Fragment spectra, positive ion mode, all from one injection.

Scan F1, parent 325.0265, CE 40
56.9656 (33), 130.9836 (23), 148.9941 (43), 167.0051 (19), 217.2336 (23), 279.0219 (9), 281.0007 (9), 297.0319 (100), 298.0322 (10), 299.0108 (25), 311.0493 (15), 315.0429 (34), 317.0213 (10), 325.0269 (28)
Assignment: Probably not a sample metabolite as such: calcium adduct ion, CaC9H17O8S+. The spectrum may be mixed. Observed at 401 s.

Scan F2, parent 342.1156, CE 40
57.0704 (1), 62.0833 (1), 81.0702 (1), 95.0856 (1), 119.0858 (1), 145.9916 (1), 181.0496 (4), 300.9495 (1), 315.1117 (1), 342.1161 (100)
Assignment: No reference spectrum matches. No formula scored well. Fragments with one fitting formula: 119.0858 C9H11+, 95.0856 C7H11+, 81.0702 C6H9+, 57.0704 C4H9+. Observed at 401 s.

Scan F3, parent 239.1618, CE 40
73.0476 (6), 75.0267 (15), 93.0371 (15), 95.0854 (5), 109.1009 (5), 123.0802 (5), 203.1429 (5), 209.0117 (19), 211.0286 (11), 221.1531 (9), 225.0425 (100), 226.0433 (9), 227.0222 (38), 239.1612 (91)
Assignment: Likely siloxane background ion. The spectrum may be mixed. Observed at 401 s.

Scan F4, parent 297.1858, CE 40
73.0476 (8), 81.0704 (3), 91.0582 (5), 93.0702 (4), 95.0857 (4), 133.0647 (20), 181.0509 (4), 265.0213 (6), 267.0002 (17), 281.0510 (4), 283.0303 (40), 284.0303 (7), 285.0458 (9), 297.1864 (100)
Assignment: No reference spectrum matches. No formula scored well. Fragments with one fitting formula: 95.0857 C7H11+, 93.0702 C7H9+, 81.0704 C6H9+. The spectrum may be mixed. Observed at 402 s.

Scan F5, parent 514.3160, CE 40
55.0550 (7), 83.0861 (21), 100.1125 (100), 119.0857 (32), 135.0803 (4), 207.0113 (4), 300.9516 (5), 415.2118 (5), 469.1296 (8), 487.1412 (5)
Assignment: Ion formula probably C30H44NO6+. Observed at 402 s.
Annotated peaks: 55.0550 C4H7+; 83.0861 C6H11+; 100.1125 C6H14N+; 119.0857 C9H11+; 135.0803 C9H11O+; 415.2118 C24H31O6+

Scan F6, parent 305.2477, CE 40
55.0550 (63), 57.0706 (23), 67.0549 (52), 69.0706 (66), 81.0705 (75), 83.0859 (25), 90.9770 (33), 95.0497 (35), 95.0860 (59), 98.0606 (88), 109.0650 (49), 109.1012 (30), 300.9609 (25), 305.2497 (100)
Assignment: Ion formula C20H33O2+; adduct and structure open. The spectrum may be mixed. Observed at 402 s.
Annotated peaks: 55.0550 C4H7+; 57.0706 C4H9+; 67.0549 C5H7+; 69.0706 C5H9+; 81.0705 C6H9+; 83.0859 C6H11+; 95.0497 C6H7O+; 95.0860 C7H11+; 109.0650 C7H9O+; 109.1012 C8H13+; 305.2497 C20H33O2+ precursor

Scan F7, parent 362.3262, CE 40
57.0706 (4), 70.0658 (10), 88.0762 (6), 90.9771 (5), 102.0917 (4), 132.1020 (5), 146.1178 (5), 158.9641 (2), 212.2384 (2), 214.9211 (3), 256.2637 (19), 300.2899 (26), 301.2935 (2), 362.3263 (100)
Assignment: Tentatively CCCCCCCCCCCCN(CCOCCO)CCOCCO or a related isomer (C20H43NO4, [M+H]+). Class: Organonitrogen compounds. Observed at 402 s.
Annotated peaks: 57.0706 C4H9+; 70.0658 C4H8N+; 88.0762 C4H10NO+; 102.0917 C5H12NO+; 132.1020 C6H14NO2+; 146.1178 C7H16NO2+; 212.2384 C14H30N+; 256.2637 C16H34NO+; 300.2899 C18H38NO2+; 362.3263 C20H44NO4+ precursor
Candidates for C20H43NO4 [M+H]+, with the chance of each: CCCCCCCCCCCCN(CCOCCO)CCOCCO (0.55); something else (0.45)

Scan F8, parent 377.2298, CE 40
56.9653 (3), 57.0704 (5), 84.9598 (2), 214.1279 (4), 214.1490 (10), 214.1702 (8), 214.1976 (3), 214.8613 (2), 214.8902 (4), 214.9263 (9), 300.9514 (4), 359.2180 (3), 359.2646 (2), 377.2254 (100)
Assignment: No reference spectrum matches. No formula scored well. Fragments with one fitting formula: 57.0704 C4H9+. Observed at 402 s.

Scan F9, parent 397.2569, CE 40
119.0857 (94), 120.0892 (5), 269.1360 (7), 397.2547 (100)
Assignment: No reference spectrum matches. No formula scored well. Fragments with one fitting formula: 119.0857 C9H11+. Observed at 402 s.

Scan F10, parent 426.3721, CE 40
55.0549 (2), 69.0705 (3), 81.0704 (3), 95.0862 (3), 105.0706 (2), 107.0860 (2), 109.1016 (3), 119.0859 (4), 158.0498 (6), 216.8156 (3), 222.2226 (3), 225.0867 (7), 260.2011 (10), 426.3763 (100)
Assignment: Ion formula probably C29H48NO+. Observed at 402 s.
Annotated peaks: 55.0549 C4H7+; 69.0705 C5H9+; 81.0704 C6H9+; 95.0862 C7H11+; 105.0706 C8H9+; 107.0860 C8H11+; 109.1016 C8H13+; 119.0859 C9H11+; 222.2226 C15H28N+; 260.2011 C17H26NO+; 426.3763 C29H48NO+ precursor

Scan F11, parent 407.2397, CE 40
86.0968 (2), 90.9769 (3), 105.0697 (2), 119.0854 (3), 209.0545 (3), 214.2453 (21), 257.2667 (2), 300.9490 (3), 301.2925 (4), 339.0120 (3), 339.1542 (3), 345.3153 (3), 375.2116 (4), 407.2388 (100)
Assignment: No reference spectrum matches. No formula scored well. Fragments with one fitting formula: 119.0854 C9H11+, 105.0697 C8H9+, 86.0968 C5H12N+. Observed at 403 s.

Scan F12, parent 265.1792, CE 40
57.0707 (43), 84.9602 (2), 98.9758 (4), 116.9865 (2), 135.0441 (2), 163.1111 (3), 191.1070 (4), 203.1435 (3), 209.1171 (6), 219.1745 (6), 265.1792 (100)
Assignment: Ion formula probably C14H26NaO3+. Observed at 404 s.
Annotated peaks: 57.0707 C4H9+; 265.1792 C14H26NaO3+ precursor

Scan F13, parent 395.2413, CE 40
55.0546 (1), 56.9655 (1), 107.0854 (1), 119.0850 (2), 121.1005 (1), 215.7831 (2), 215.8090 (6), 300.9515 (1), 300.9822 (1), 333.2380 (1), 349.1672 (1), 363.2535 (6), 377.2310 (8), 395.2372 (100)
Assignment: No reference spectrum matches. No formula scored well. Neutral losses: H2O to 377.2310. Fragments with one fitting formula: 107.0854 C8H11+, 55.0546 C4H7+. Observed at 404 s.

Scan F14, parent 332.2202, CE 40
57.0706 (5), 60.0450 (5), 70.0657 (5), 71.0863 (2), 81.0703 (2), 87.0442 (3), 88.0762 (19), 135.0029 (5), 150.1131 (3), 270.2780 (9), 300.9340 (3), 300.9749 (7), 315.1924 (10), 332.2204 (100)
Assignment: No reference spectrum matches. No formula scored well. Fragments with one fitting formula: 150.1131 C6H16NO3+, 88.0762 C4H10NO+, 87.0442 C4H7O2+, 81.0703 C6H9+, 71.0863 C5H11+, 70.0657 C4H8N+, 60.0450 C2H6NO+, 57.0706 C4H9+. Often a marker: 70.0657 (proline immonium); isomers are possible. The spectrum may be mixed. Observed at 404 s.

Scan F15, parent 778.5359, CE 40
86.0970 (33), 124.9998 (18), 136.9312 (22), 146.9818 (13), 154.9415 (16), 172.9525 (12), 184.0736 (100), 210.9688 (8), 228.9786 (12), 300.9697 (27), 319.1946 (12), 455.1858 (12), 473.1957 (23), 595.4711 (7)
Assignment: Ion C44H77NO8P+, likely [M+H]+ of C44H76NO8P; structure open. Class: Glycerophospholipids. Observed at 405 s.
Annotated peaks: 86.0970 C5H12N+; 124.9998 C2H6O4P+; 184.0736 C5H15NO4P+; 228.9786 C7H4NO6P+•; 319.1946 C22H25NO+•; 455.1858 C22H32O8P+

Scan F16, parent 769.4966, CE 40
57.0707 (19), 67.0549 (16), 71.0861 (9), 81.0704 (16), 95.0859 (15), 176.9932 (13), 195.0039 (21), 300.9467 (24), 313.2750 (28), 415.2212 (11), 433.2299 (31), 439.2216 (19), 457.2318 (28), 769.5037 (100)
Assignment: Ion formula probably C40H75NaO10P+. Observed at 405 s.
Annotated peaks: 57.0707 C4H9+; 67.0549 C5H7+; 71.0861 C5H11+; 81.0704 C6H9+; 95.0859 C7H11+; 176.9932 C3H7NaO5P+; 195.0039 C3H9NaO6P+; 313.2750 C19H37O3+; 439.2216 C21H37NaO6P+; 457.2318 C21H39NaO7P+; 769.5037 C40H75NaO10P+ precursor

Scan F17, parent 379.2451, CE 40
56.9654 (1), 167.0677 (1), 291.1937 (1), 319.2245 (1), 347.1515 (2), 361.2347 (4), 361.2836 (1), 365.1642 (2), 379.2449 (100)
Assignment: Ion formula probably C20H36NaO5+. This scan alone may not settle the call. Observed at 405 s.

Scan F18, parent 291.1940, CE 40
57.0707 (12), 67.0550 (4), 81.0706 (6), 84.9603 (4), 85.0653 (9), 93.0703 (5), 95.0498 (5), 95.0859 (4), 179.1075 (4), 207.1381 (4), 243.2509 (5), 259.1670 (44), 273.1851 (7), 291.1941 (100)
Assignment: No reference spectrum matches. No formula scored well. Neutral losses: H2O to 273.1851. Fragments with one fitting formula: 95.0859 C7H11+, 95.0498 C6H7O+, 93.0703 C7H9+, 85.0653 C5H9O+, 81.0706 C6H9+, 67.0550 C5H7+, 57.0707 C4H9+. Observed at 405 s.

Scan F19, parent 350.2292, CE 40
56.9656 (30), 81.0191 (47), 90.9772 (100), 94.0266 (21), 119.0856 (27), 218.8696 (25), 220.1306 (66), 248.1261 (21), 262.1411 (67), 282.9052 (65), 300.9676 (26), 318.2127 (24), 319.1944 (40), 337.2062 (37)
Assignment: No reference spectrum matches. No formula scored well. Fragments with one fitting formula: 119.0856 C9H11+. Observed at 405 s.

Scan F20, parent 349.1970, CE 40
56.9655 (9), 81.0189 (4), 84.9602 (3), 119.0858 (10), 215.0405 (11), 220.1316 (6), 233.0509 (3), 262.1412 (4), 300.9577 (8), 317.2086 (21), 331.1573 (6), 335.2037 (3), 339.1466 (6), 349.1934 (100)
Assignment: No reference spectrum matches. No formula scored well. Fragments with one fitting formula: 119.0858 C9H11+. The spectrum may be mixed. Observed at 405 s.

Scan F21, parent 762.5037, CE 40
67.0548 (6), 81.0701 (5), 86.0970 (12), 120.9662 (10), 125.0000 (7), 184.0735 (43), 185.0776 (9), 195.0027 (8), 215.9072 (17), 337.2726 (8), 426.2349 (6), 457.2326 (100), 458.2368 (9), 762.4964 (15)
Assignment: Ion formula probably C41H74NNaO8P+. Observed at 405 s.
Annotated peaks: 67.0548 C5H7+; 81.0701 C6H9+; 86.0970 C5H12N+; 195.0027 C3H9NaO6P+; 337.2726 C19H38NaO3+; 457.2326 C21H39NaO7P+
Candidates for C41H74NO8P [M+Na]+, with the chance of each: LNAPE 18:2/N-18:2, CCCCCC=CCC=CCCCCCCCC(=O)NCCOP(=O)(O)OCC(O)COC(=O)CCCCCCCC=CCC=CCCCCC (0.30); something else (0.70)

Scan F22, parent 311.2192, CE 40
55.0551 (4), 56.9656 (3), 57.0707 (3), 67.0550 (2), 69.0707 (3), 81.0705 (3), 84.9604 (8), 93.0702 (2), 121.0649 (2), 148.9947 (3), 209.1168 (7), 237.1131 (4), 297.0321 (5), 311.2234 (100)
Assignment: Ion formula probably C18H31O4+. Observed at 406 s.

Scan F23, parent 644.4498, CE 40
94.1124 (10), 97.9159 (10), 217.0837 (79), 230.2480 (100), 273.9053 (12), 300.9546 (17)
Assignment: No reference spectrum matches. Ranked ion formulas (unconfirmed): C31H67NO10P+ (70% of fragment height). Observed at 406 s.

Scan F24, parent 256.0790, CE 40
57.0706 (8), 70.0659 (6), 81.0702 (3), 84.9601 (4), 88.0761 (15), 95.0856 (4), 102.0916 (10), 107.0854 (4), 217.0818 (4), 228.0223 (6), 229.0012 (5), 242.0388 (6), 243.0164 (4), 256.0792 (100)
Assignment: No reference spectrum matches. Ranked ion formulas (unconfirmed): C15H14NOS+ (62% of fragment height). The first would be C15H13NOS as [M+H]+. Under C15H14NOS+: main product ions: 81.0702 C6H9+, 70.0659 C4H8N+. The spectrum may be mixed. Observed at 406 s.

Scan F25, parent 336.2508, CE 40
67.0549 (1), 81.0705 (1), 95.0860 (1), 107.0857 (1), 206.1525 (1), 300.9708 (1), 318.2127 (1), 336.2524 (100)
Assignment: Ion formula probably C18H35NNaO3+. This scan alone may not settle the call. Observed at 406 s.
Annotated peaks: 67.0549 C5H7+; 81.0705 C6H9+; 95.0860 C7H11+; 107.0857 C8H11+; 206.1525 C11H21NNaO+; 336.2524 C18H35NNaO3+ precursor
Candidates for C18H35NO3 [M+Na]+, with the chance of each: N-palmitoylglycine, CCCCCCCCCCCCCCCC(=O)NCC(=O)O (0.23); something else (0.77)

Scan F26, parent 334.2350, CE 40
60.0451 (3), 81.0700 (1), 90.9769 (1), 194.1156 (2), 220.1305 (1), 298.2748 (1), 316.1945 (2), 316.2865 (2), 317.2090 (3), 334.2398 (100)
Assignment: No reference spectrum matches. No formula scored well. Neutral losses: NH3 to 317.2090. Fragments with one fitting formula: 81.0700 C6H9+, 60.0451 C2H6NO+. Observed at 406 s.

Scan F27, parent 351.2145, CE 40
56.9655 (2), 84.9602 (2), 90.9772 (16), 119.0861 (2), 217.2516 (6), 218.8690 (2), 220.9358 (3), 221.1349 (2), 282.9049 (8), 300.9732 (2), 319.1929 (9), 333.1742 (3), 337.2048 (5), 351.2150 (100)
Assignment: Ion formula probably C18H32NaO5+. The spectrum may be mixed. Observed at 406 s.

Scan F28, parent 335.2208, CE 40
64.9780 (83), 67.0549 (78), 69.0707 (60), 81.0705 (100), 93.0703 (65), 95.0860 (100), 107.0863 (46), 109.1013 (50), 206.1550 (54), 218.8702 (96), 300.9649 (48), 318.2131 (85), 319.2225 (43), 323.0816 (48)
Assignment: Ion formula probably C20H31O4+. Much of the strong signal is not assigned to this ion. Observed at 406 s.

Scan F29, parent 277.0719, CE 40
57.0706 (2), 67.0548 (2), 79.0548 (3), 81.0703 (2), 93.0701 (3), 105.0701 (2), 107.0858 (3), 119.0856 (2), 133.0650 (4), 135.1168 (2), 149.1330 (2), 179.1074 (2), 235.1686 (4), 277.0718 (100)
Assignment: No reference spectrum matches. No formula scored well. Fragments with one fitting formula: 119.0856 C9H11+, 107.0858 C8H11+, 105.0701 C8H9+, 93.0701 C7H9+, 81.0703 C6H9+, 79.0548 C6H7+, 67.0548 C5H7+, 57.0706 C4H9+. Observed at 407 s.

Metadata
Species: Triticum aestivum
Instrument: Thermo Q Exactive HF-X Orbitrap
Sample metadata: strain: Zhengmai 7698; method: positive polarity, C18; extract: 80% methanol; material: grain; sample source: wheat grains; cultivar: ZM7698
Dataset: Comparative untargeted metabolomics analysis the wheat grains in cultivars zhengmai 7698 and zhoumai 22
